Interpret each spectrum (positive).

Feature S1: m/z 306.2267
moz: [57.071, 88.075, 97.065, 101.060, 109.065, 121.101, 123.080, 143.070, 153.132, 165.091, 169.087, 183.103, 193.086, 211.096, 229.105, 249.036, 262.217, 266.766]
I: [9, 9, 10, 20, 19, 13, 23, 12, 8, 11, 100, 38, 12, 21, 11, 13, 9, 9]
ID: Fragments with one fitting formula: 121.101 C9H13+, 101.060 C5H9O2+, 97.065 C6H9O+, 88.075 C4H10NO+. Tentative formulas, best first: C15H32NO5+, score 0.27. Retention time: 495 s. Collision energy 30.

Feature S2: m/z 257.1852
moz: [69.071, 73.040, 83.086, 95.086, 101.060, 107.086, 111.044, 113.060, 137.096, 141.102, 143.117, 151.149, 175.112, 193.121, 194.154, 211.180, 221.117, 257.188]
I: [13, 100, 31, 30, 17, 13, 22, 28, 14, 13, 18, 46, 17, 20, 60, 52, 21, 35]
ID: Neutral losses: CH2O2 to 211.180. Peaks explained: 194.154 C12H20NO+, 151.149 C11H19+, 73.040 C2H5N2O+. Likely formula C13H24N2O3 ([M+H]+, ion C13H25N2O3+). Retention time: 491 s. Collision energy 30.

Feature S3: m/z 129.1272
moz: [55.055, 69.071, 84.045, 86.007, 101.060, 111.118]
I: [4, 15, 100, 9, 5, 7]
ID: The ion is C8H17O+. This ion alone may not settle the call. Some main peaks are unassigned, so the spectrum may be mixed. Retention time: 490 s. Collision energy 30.

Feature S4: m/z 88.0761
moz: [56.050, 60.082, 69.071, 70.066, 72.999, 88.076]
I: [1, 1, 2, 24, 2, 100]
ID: Neutral losses: H2O to 70.066. Fragments with one fitting formula: 56.050 C3H6N+. Retention time: 488 s. Collision energy 30.

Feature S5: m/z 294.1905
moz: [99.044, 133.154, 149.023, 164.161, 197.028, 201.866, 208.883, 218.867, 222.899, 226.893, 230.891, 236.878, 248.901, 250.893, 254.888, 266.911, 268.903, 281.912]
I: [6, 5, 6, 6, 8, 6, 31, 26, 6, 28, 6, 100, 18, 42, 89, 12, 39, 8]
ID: Likely inorganic or metal-containing ion. Retention time: 495 s. Collision energy 30.

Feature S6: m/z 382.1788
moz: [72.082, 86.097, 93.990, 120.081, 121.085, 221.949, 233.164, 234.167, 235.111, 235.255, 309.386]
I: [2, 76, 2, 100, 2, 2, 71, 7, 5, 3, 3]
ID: Main product ions: 120.081 C8H10N+, 86.097 C5H12N+. [M+H]+ of C18H27N3O4S; a weak lead is Phe-Ile-Cys, CCC(C)C(NC(=O)C(N)Cc1ccccc1)C(=O)NC(CS)C(=O)O or something close to it. Class: Polypeptides. Retention time: 485 s. Collision energy 30.
Structure candidates for C18H27N3O4S [M+H]+, most likely first: Phe-Leu-Cys, CC(C)CC(NC(=O)C(N)Cc1ccccc1)C(=O)NC(CS)C(=O)O, p=13%; Phe-Ile-Cys, CCC(C)C(NC(=O)C(N)Cc1ccccc1)C(=O)NC(CS)C(=O)O, p=10%; none of these, p=77%

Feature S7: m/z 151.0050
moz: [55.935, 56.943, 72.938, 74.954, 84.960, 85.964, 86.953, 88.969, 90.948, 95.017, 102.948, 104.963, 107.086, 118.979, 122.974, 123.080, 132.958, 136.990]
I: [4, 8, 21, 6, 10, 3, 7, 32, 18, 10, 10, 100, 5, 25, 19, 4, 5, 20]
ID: Likely inorganic or metal-containing ion. Retention time: 486 s. Collision energy 30.

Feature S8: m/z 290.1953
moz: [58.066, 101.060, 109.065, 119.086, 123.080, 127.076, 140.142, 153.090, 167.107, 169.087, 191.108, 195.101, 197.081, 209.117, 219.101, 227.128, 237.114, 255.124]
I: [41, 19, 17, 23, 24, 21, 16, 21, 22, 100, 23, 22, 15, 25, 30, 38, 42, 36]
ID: Ion formula probably C14H28NO5+. The call may need more than this one scan. Retention time: 491 s. Collision energy 30.

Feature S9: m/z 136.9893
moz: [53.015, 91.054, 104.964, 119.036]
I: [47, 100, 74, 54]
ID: Probably not a sample metabolite as such: iron adduct ion, FeC2H9O3+. This scan alone may not settle the call. Retention time: 487 s. Collision energy 30.

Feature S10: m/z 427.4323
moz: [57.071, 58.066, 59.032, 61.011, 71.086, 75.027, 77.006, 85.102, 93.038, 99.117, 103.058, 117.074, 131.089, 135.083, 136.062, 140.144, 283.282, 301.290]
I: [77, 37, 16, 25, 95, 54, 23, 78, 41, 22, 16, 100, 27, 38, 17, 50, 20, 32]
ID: Fragments with one fitting formula: 140.144 C9H18N+, 136.062 C5H6N5+, 99.117 C7H15+, 85.102 C6H13+, 71.086 C5H11+. Possible markers: 136.062 (protonated adenine). Retention time: 486 s. Collision energy 30.

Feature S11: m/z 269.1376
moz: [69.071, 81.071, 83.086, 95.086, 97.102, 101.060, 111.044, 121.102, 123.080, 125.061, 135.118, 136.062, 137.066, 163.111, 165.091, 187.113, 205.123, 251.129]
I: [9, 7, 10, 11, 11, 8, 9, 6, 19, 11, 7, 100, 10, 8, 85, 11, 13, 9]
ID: Neutral losses: CH2O2 + H2O to 205.123, C6H10O4 to 123.080. Fragments with one fitting formula: 136.062 C5H6N5+, 111.044 C6H7O2+, 97.102 C7H13+, 95.086 C7H11+, 83.086 C6H11+. Possible markers: 136.062 (protonated adenine). Retention time: 493 s. Collision energy 30.

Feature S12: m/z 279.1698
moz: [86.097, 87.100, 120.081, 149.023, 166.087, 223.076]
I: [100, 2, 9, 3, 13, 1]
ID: Fragment formulas: 166.087 C9H12NO2+, 86.097 C5H12N+. [M+H]+ of C15H22N2O3; a weak lead is H-Leu-Phe-OH, CC(C)CC(N)C(=O)NC(Cc1ccccc1)C(=O)O or something close to it. Class: Carboxylic acids and derivatives. Retention time: 487 s. Collision energy 30.
Structure candidates for C15H22N2O3 [M+H]+, most likely first: H-Leu-Phe-OH, CC(C)CC(N)C(=O)NC(Cc1ccccc1)C(=O)O, p=52%; H-Ile-Phe, CCC(C)C(N)C(=O)NC(Cc1ccccc1)C(=O)O, p=6%; none of these, p=42%

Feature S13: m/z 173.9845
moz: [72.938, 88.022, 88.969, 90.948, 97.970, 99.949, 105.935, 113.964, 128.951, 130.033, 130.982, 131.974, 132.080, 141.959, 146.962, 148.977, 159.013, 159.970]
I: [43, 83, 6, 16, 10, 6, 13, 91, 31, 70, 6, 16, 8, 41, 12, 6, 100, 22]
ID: Likely inorganic or metal-containing ion. Retention time: 484 s. Collision energy 30.

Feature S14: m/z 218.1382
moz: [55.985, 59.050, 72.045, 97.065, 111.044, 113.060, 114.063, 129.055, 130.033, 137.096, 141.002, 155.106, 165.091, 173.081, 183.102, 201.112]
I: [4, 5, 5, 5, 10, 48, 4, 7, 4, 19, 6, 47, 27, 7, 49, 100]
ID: Neutral losses: H2O + NH3 to 183.102. Fragment formulas: 183.102 C10H15O3+, 165.091 C10H13O2+, 113.060 C6H9O2+. Likely formula C10H16O4 ([M+NH4]+, ion C10H20NO4+). Retention time: 492 s. Collision energy 30.

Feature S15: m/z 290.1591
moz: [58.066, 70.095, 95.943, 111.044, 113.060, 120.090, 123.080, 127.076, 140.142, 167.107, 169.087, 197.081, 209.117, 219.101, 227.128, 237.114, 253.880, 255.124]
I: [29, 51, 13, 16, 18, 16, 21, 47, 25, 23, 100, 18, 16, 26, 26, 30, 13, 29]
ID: Neutral losses: H2O + NH3 to 255.124. Fragments: 255.124 C13H19O5+, 237.114 C13H17O4+, 227.128 C12H19O4+, 169.087 C9H13O3+, 127.076 C7H11O2+, 58.066 C3H8N+. Ion formula probably C13H24NO6+. Retention time: 485 s. Collision energy 30.

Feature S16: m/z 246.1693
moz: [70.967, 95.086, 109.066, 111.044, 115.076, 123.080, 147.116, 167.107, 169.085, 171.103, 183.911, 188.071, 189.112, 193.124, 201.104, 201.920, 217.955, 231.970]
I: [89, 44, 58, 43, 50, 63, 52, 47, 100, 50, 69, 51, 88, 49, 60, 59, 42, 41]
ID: Peaks explained: 189.112 C9H17O4+, 123.080 C8H11O+. Ion formula probably C12H24NO4+. Retention time: 489 s. Collision energy 30.

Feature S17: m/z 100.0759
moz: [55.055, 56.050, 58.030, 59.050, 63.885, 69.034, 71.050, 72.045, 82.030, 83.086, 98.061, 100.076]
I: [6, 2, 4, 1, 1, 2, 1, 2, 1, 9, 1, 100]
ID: Neutral losses: C2H4 to 72.045, CH5N to 69.034, C3H6 to 58.030, CH3NO to 55.055. Fragment formulas: 58.030 C2H4NO+, 55.055 C4H7+. Ion formula probably C5H10NO+. Retention time: 487 s. Collision energy 30.

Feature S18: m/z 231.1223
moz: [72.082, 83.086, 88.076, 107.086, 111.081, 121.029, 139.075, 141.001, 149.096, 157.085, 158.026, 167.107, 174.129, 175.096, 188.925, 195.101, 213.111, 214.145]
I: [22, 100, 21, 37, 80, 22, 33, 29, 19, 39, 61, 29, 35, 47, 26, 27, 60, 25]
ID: Neutral losses: 2 H2O to 195.101, CH2O2 + H2O to 167.107. Fragment formulas: 111.081 C7H11O+, 83.086 C6H11+. Likely formula C11H18O5 ([M+H]+, ion C11H19O5+). Retention time: 487 s. Collision energy 30.

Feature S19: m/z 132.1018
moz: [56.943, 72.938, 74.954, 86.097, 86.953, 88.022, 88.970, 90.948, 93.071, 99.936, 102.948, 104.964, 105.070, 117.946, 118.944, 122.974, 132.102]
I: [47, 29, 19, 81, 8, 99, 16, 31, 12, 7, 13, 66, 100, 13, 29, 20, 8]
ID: Neutral losses: CH2O2 to 86.097. The ion is C6H14NO2+. Some main peaks are unassigned, so the spectrum may be mixed. Retention time: 484 s. Collision energy 30.

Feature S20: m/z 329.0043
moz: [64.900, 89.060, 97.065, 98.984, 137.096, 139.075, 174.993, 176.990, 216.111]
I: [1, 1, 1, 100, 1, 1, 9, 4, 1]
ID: Tentative formulas, best first: C6H11N4O8P2+, score 0.23. Retention time: 488 s. Collision energy 30.

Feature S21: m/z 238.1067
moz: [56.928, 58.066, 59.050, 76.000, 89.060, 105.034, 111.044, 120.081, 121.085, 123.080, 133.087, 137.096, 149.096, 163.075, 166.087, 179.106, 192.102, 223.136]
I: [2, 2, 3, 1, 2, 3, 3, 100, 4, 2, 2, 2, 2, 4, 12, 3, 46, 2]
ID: Neutral losses: CH2O2 to 192.102. Main product ions: 192.102 C11H14NO2+, 166.087 C9H12NO2+, 120.081 C8H10N+. Likely formula C12H15NO4 ([M+H]+, ion C12H16NO4+). Retention time: 488 s. Collision energy 30.
Structure candidates for C12H15NO4 [M+H]+, most likely first: N-lactoyl-phenylalanine, CC(O)C(=O)NC(Cc1ccccc1)C(=O)O, p=30%; 3-hydroxypropionyl phenylalanine, O=C(CCO)NC(Cc1ccccc1)C(=O)O, p=7%; none of these, p=63%

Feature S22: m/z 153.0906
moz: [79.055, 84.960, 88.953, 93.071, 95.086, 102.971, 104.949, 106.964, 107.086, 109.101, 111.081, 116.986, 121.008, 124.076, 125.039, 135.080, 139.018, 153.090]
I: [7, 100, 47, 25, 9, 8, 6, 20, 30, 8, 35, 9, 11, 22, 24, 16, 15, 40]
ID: Neutral losses: H2O to 135.080, C2H2O to 111.081, CH2O2 to 107.086, C2H4O2 to 93.071. Likely formula C9H12O2 ([M+H]+, ion C9H13O2+). Some main peaks are unassigned, so the spectrum may be mixed. Retention time: 492 s. Collision energy 30.

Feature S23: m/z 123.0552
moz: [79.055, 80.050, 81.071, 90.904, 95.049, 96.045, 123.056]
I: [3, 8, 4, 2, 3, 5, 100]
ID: Neutral losses: HCN to 96.045, HNCO to 80.050. Main product ions: 96.045 C5H6NO+, 80.050 C5H6N+. Likely Nicotinamide, NC(=O)c1cccnc1 or a close isomer (C6H6N2O, [M+H]+). Retention time: 488 s. Collision energy 30.
Structure candidates for C6H6N2O [M+H]+, most likely first: Nicotinamide, NC(=O)c1cccnc1, p=44%; Isonicotinamide, NC(=O)c1ccncc1, p=5%; none of these, p=51%

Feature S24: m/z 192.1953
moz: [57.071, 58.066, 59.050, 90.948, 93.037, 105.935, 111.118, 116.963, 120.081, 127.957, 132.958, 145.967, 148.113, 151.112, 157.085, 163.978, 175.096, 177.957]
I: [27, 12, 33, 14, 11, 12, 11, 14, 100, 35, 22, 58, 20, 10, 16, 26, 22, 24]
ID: Likely formula C10H22O2 ([M+NH4]+, ion C10H26NO2+). Some main peaks are unassigned, so the spectrum may be mixed. Retention time: 490 s. Collision energy 30.

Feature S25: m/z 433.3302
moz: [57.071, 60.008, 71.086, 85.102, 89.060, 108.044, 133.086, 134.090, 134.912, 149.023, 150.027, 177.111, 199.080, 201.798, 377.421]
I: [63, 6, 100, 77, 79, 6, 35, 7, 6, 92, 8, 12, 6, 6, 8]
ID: Main product ions: 149.023 C8H5O3+, 85.102 C6H13+, 71.086 C5H11+, 57.071 C4H9+. Likely formula C27H44O4 ([M+H]+, ion C27H45O4+). Class: Benzene and substituted derivatives. Retention time: 489 s. Collision energy 30.
Structure candidates for C27H44O4 [M+H]+, most likely first: CC(C)CCCCCCCOC(=O)c1ccccc1C(=O)OCCCCCCC(C)C, p=14%; 2-O-decyl 1-O-nonyl benzene-1,2-dicarboxylate, CCCCCCCCCCOC(=O)c1ccccc1C(=O)OCCCCCCCCC, p=9%; none of these, p=77%

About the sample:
Species: Homo sapiens
MS platform: Agilent 6545 QTOF
Strain: MDA-MB-231
Material: breast cancer cells
Genotype: control (empty vector)
Extract: 80% methanol
Run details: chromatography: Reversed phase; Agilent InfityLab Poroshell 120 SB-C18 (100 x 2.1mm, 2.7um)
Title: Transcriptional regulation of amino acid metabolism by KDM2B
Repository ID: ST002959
